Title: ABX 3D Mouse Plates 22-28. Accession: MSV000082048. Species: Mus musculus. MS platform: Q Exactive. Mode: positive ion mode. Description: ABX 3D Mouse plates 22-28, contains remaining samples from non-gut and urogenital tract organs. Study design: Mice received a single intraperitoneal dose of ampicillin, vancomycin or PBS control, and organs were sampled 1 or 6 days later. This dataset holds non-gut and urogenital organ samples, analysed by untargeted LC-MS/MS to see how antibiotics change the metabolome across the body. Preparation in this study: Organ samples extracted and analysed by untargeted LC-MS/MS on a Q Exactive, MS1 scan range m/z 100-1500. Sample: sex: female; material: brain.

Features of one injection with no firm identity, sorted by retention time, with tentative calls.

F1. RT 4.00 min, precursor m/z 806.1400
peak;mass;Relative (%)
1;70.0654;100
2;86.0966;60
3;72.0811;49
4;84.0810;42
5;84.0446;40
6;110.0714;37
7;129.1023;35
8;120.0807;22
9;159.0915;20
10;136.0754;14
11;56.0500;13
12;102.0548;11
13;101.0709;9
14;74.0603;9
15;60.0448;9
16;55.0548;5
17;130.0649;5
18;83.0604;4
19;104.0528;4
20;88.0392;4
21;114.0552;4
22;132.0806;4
Small ions: 159.0915 C10H11N2+, 136.0754 C8H10NO+, 129.1023 C6H13N2O+, 120.0807 C8H10N+, 110.0714 C5H8N3+, 102.0548 C4H8NO2+, 101.0709 C4H9N2O+, 86.0966 C5H12N+, 84.0810 C5H10N+, 84.0446 C4H6NO+, 74.0603 C3H8NO+, 72.0811 C4H10N+, 70.0654 C4H8N+, 60.0448 C2H6NO+, 56.0500 C3H6N+, 55.0548 C4H7+. Often a marker: 159.0915 (tryptophan immonium), 120.0807 (phenylalanine immonium), 110.0714 (histidine immonium); isomers are possible.

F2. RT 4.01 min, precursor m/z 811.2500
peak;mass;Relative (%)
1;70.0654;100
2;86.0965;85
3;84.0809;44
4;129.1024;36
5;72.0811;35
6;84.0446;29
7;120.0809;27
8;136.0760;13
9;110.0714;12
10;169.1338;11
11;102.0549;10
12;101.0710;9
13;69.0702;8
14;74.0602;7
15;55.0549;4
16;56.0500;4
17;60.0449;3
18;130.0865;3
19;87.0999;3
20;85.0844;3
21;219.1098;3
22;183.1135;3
Small ions: 169.1338 C9H17N2O+, 136.0760 C8H10NO+, 129.1024 C6H13N2O+, 120.0809 C8H10N+, 110.0714 C5H8N3+, 102.0549 C4H8NO2+, 101.0710 C4H9N2O+, 86.0965 C5H12N+, 84.0809 C5H10N+, 84.0446 C4H6NO+, 74.0602 C3H8NO+, 72.0811 C4H10N+, 70.0654 C4H8N+, 69.0702 C5H9+. Often a marker: 120.0809 (phenylalanine immonium), 86.0965 (leucine or isoleucine immonium), 84.0809 (lysine or pipecolate immonium); isomers are possible.

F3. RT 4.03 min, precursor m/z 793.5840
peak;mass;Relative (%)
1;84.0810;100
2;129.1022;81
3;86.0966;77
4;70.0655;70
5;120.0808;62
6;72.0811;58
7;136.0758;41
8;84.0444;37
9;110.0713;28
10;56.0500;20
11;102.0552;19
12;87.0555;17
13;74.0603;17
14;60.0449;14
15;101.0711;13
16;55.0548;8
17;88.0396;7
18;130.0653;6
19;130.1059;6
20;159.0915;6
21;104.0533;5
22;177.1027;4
Small ions: 159.0915 C10H11N2+, 136.0758 C8H10NO+, 130.0653 C9H8N+, 129.1022 C6H13N2O+, 120.0808 C8H10N+, 110.0713 C5H8N3+, 102.0552 C4H8NO2+, 101.0711 C4H9N2O+, 88.0396 C3H6NO2+, 87.0555 C3H7N2O+, 86.0966 C5H12N+, 84.0810 C5H10N+, 84.0444 C4H6NO+, 74.0603 C3H8NO+, 72.0811 C4H10N+, 70.0655 C4H8N+, 60.0449 C2H6NO+, 56.0500 C3H6N+, 55.0548 C4H7+. Often a marker: 136.0758 (tyrosine immonium), 120.0808 (phenylalanine immonium), 110.0713 (histidine immonium); isomers are possible.

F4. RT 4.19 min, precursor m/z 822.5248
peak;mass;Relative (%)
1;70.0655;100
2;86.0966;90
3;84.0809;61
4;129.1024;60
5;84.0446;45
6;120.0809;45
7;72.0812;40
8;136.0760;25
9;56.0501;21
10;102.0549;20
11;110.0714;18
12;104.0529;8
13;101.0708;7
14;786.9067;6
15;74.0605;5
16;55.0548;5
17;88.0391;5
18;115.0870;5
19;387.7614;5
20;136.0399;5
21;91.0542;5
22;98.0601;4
Small ions: 136.0760 C8H10NO+, 129.1024 C6H13N2O+, 120.0809 C8H10N+, 115.0870 C5H11N2O+, 110.0714 C5H8N3+, 102.0549 C4H8NO2+, 101.0708 C4H9N2O+, 88.0391 C3H6NO2+, 86.0966 C5H12N+, 84.0809 C5H10N+, 84.0446 C4H6NO+, 74.0605 C3H8NO+, 72.0812 C4H10N+, 70.0655 C4H8N+, 56.0501 C3H6N+, 55.0548 C4H7+. Often a marker: 136.0760 (tyrosine immonium), 120.0809 (phenylalanine immonium), 110.0714 (histidine immonium); isomers are possible.

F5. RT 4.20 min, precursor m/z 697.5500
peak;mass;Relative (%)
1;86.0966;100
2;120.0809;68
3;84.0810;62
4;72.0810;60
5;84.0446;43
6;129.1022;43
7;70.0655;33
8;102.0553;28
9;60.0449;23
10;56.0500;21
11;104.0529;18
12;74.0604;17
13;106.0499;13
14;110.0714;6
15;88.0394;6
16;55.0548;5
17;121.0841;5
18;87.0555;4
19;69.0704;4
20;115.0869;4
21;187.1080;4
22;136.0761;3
Small ions: 129.1022 C6H13N2O+, 120.0809 C8H10N+, 110.0714 C5H8N3+, 106.0499 C3H8NO3+, 102.0553 C4H8NO2+, 88.0394 C3H6NO2+, 86.0966 C5H12N+, 84.0810 C5H10N+, 84.0446 C4H6NO+, 74.0604 C3H8NO+, 72.0810 C4H10N+, 70.0655 C4H8N+, 60.0449 C2H6NO+, 56.0500 C3H6N+, 55.0548 C4H7+. Often a marker: 120.0809 (phenylalanine immonium), 86.0966 (leucine or isoleucine immonium), 84.0810 (lysine or pipecolate immonium); isomers are possible.

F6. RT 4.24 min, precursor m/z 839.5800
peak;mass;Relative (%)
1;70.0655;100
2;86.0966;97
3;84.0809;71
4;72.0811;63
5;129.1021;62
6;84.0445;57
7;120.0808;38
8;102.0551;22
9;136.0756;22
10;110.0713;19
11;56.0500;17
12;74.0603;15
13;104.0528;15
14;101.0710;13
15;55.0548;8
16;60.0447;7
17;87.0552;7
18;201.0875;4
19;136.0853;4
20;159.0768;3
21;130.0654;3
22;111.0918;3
Small ions: 136.0756 C8H10NO+, 129.1021 C6H13N2O+, 120.0808 C8H10N+, 110.0713 C5H8N3+, 102.0551 C4H8NO2+, 101.0710 C4H9N2O+, 87.0552 C3H7N2O+, 86.0966 C5H12N+, 84.0809 C5H10N+, 84.0445 C4H6NO+, 74.0603 C3H8NO+, 72.0811 C4H10N+, 70.0655 C4H8N+, 60.0447 C2H6NO+, 56.0500 C3H6N+, 55.0548 C4H7+. Often a marker: 136.0756 (tyrosine immonium), 120.0808 (phenylalanine immonium), 110.0713 (histidine immonium); isomers are possible.

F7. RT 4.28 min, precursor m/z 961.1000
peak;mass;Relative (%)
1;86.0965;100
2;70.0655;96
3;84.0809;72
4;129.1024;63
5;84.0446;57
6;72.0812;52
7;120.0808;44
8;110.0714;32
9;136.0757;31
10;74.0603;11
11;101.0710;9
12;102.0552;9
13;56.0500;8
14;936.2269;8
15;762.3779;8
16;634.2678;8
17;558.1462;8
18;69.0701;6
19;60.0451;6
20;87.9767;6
Small ions: 136.0757 C8H10NO+, 129.1024 C6H13N2O+, 120.0808 C8H10N+, 110.0714 C5H8N3+, 102.0552 C4H8NO2+, 101.0710 C4H9N2O+, 86.0965 C5H12N+, 84.0809 C5H10N+, 84.0446 C4H6NO+, 74.0603 C3H8NO+, 72.0812 C4H10N+, 70.0655 C4H8N+, 69.0701 C5H9+, 56.0500 C3H6N+. Often a marker: 136.0757 (tyrosine immonium), 120.0808 (phenylalanine immonium), 110.0714 (histidine immonium); isomers are possible.

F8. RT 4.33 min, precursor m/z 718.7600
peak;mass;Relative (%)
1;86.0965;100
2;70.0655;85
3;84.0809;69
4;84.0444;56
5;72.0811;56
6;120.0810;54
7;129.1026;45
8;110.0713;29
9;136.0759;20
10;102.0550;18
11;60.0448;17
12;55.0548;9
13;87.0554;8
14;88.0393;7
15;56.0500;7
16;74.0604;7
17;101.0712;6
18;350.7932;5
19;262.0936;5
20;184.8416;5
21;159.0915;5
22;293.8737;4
Small ions: 136.0759 C8H10NO+, 129.1026 C6H13N2O+, 120.0810 C8H10N+, 110.0713 C5H8N3+, 102.0550 C4H8NO2+, 101.0712 C4H9N2O+, 88.0393 C3H6NO2+, 87.0554 C3H7N2O+, 86.0965 C5H12N+, 84.0809 C5H10N+, 84.0444 C4H6NO+, 74.0604 C3H8NO+, 72.0811 C4H10N+, 70.0655 C4H8N+, 60.0448 C2H6NO+, 56.0500 C3H6N+, 55.0548 C4H7+. Often a marker: 136.0759 (tyrosine immonium), 120.0810 (phenylalanine immonium), 110.0713 (histidine immonium); isomers are possible.

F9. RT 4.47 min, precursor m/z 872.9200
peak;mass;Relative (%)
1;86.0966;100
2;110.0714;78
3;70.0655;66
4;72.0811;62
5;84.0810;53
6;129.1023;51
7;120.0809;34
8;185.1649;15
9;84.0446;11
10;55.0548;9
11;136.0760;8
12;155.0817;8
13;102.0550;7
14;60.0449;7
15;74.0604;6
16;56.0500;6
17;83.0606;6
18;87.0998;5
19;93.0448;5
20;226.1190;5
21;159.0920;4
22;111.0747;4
Small ions: 155.0817 C7H11N2O2+, 136.0760 C8H10NO+, 129.1023 C6H13N2O+, 120.0809 C8H10N+, 110.0714 C5H8N3+, 102.0550 C4H8NO2+, 93.0448 C5H5N2+, 86.0966 C5H12N+, 84.0810 C5H10N+, 84.0446 C4H6NO+, 83.0606 C4H7N2+, 74.0604 C3H8NO+, 72.0811 C4H10N+, 70.0655 C4H8N+, 60.0449 C2H6NO+, 56.0500 C3H6N+, 55.0548 C4H7+. Often a marker: 120.0809 (phenylalanine immonium), 110.0714 (histidine immonium), 86.0966 (leucine or isoleucine immonium); isomers are possible.

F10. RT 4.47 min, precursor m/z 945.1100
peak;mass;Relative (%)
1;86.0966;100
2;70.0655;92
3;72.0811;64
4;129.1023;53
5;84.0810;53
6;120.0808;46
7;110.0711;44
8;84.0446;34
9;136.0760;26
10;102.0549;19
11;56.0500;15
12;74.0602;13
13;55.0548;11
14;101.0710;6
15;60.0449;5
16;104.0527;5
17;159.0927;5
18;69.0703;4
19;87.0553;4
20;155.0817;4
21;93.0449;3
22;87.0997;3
Small ions: 136.0760 C8H10NO+, 129.1023 C6H13N2O+, 120.0808 C8H10N+, 110.0711 C5H8N3+, 102.0549 C4H8NO2+, 101.0710 C4H9N2O+, 86.0966 C5H12N+, 84.0810 C5H10N+, 84.0446 C4H6NO+, 74.0602 C3H8NO+, 72.0811 C4H10N+, 70.0655 C4H8N+, 60.0449 C2H6NO+, 56.0500 C3H6N+, 55.0548 C4H7+. Often a marker: 136.0760 (tyrosine immonium), 120.0808 (phenylalanine immonium), 110.0711 (histidine immonium); isomers are possible.

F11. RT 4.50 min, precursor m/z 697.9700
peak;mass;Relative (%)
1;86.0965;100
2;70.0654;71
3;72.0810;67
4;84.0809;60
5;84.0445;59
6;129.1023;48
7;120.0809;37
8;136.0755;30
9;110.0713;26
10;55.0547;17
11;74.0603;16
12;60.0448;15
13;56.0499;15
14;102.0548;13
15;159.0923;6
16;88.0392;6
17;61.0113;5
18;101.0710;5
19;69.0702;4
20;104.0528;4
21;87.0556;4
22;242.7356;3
Small ions: 159.0923 C10H11N2+, 136.0755 C8H10NO+, 129.1023 C6H13N2O+, 120.0809 C8H10N+, 110.0713 C5H8N3+, 102.0548 C4H8NO2+, 101.0710 C4H9N2O+, 88.0392 C3H6NO2+, 86.0965 C5H12N+, 84.0809 C5H10N+, 84.0445 C4H6NO+, 74.0603 C3H8NO+, 72.0810 C4H10N+, 70.0654 C4H8N+, 60.0448 C2H6NO+, 56.0499 C3H6N+, 55.0547 C4H7+. Often a marker: 136.0755 (tyrosine immonium), 120.0809 (phenylalanine immonium), 110.0713 (histidine immonium); isomers are possible.

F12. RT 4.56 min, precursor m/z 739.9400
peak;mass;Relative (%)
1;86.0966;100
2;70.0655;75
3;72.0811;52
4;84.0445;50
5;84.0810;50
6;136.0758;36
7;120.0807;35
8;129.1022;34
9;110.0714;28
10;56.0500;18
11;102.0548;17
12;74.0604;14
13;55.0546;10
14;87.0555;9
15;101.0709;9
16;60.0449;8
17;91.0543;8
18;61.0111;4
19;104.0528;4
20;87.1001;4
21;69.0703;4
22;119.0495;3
Small ions: 136.0758 C8H10NO+, 129.1022 C6H13N2O+, 120.0807 C8H10N+, 110.0714 C5H8N3+, 102.0548 C4H8NO2+, 101.0709 C4H9N2O+, 91.0543 C7H7+, 87.0555 C3H7N2O+, 86.0966 C5H12N+, 84.0810 C5H10N+, 84.0445 C4H6NO+, 74.0604 C3H8NO+, 72.0811 C4H10N+, 70.0655 C4H8N+, 60.0449 C2H6NO+, 56.0500 C3H6N+, 55.0546 C4H7+. Often a marker: 136.0758 (tyrosine immonium), 120.0807 (phenylalanine immonium), 110.0714 (histidine immonium); isomers are possible.

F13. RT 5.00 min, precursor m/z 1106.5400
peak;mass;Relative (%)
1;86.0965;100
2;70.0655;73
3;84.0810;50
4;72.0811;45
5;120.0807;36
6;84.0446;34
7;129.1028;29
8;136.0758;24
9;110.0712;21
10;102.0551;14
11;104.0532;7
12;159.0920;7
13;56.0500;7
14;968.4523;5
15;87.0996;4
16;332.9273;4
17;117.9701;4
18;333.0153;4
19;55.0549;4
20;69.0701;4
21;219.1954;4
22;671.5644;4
Small ions: 159.0920 C10H11N2+, 136.0758 C8H10NO+, 129.1028 C6H13N2O+, 120.0807 C8H10N+, 110.0712 C5H8N3+, 102.0551 C4H8NO2+, 86.0965 C5H12N+, 84.0810 C5H10N+, 84.0446 C4H6NO+, 72.0811 C4H10N+, 70.0655 C4H8N+, 56.0500 C3H6N+. Often a marker: 136.0758 (tyrosine immonium), 120.0807 (phenylalanine immonium), 110.0712 (histidine immonium); isomers are possible.

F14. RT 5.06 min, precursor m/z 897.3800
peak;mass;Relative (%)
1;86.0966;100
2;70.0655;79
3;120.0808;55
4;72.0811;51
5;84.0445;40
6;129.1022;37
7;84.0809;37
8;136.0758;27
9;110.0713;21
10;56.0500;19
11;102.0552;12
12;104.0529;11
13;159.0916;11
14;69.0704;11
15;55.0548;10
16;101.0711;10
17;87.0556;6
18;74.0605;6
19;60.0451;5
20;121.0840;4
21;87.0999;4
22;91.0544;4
Small ions: 159.0916 C10H11N2+, 136.0758 C8H10NO+, 129.1022 C6H13N2O+, 120.0808 C8H10N+, 110.0713 C5H8N3+, 102.0552 C4H8NO2+, 101.0711 C4H9N2O+, 87.0556 C3H7N2O+, 86.0966 C5H12N+, 84.0809 C5H10N+, 84.0445 C4H6NO+, 74.0605 C3H8NO+, 72.0811 C4H10N+, 70.0655 C4H8N+, 69.0704 C5H9+, 56.0500 C3H6N+, 55.0548 C4H7+. Often a marker: 136.0758 (tyrosine immonium), 120.0808 (phenylalanine immonium), 110.0713 (histidine immonium); isomers are possible.

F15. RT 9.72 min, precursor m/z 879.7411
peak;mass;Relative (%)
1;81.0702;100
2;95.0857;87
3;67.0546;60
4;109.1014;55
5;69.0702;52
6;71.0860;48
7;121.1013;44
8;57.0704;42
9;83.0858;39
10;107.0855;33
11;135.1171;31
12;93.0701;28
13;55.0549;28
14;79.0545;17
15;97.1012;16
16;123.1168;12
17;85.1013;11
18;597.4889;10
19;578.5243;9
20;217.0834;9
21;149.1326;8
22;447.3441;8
Likely formula C55H100O6 ([M+Na]+, ion C55H100NaO6+). Likely class: Glycerolipids.
Peak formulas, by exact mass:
- 55.0549 C4H7+
- 57.0704 C4H9+
- 67.0546 C5H7+
- 69.0702 C5H9+
- 71.0860 C5H11+
- 79.0545 C6H7+
- 81.0702 C6H9+
- 83.0858 C6H11+
- 85.1013 C6H13+
- 93.0701 C7H9+
- 95.0857 C7H11+
- 97.1012 C7H13+
- 107.0855 C8H11+
- 109.1014 C8H13+
- 121.1013 C9H13+
- 123.1168 C9H15+
- 135.1171 C10H15+
- 149.1326 C11H17+
- 217.0834 C11H14NaO3+
- 447.3441 C26H48NaO4+
- 597.4889 C39H65O4+

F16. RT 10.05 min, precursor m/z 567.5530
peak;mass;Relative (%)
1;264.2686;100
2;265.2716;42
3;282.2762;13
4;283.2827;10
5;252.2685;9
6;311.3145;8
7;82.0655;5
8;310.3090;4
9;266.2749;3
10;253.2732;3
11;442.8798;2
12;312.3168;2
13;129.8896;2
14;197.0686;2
Tentatively the lipid Cer 36:1;O2 (C36H71NO3, [M+H]+). The selected precursor is its M+1 isotope peak.

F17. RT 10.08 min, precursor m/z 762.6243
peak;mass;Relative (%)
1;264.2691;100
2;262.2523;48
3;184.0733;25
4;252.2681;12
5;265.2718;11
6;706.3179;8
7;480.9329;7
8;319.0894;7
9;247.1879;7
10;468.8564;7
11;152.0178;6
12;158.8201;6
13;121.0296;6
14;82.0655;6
Tentative composition C46H84NO7+.
Peak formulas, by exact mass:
- 82.0655 C5H8N+
- 184.0733 C9H12O4+•
- 252.2681 C17H34N+
- 262.2523 C18H32N+
- 264.2691 C18H34N+

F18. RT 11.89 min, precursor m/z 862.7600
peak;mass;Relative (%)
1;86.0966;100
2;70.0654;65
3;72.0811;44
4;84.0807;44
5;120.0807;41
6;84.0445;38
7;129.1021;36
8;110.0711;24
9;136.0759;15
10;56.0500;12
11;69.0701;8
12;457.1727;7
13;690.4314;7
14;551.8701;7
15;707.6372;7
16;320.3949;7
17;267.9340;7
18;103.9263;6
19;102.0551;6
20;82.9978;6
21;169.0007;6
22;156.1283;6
Small ions: 136.0759 C8H10NO+, 129.1021 C6H13N2O+, 120.0807 C8H10N+, 110.0711 C5H8N3+, 102.0551 C4H8NO2+, 86.0966 C5H12N+, 84.0807 C5H10N+, 84.0445 C4H6NO+, 72.0811 C4H10N+, 70.0654 C4H8N+, 69.0701 C5H9+, 56.0500 C3H6N+. Often a marker: 136.0759 (tyrosine immonium), 120.0807 (phenylalanine immonium), 110.0711 (histidine immonium); isomers are possible.

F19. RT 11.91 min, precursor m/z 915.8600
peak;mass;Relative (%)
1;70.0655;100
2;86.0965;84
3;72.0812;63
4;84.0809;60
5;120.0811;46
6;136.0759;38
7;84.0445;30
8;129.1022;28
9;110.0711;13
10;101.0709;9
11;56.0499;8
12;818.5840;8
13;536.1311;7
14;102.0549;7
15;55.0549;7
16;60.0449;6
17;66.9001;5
Small ions: 136.0759 C8H10NO+, 129.1022 C6H13N2O+, 120.0811 C8H10N+, 110.0711 C5H8N3+, 102.0549 C4H8NO2+, 101.0709 C4H9N2O+, 86.0965 C5H12N+, 84.0809 C5H10N+, 84.0445 C4H6NO+, 72.0812 C4H10N+, 70.0655 C4H8N+, 60.0449 C2H6NO+, 56.0499 C3H6N+. Often a marker: 136.0759 (tyrosine immonium), 120.0811 (phenylalanine immonium), 86.0965 (leucine or isoleucine immonium); isomers are possible.
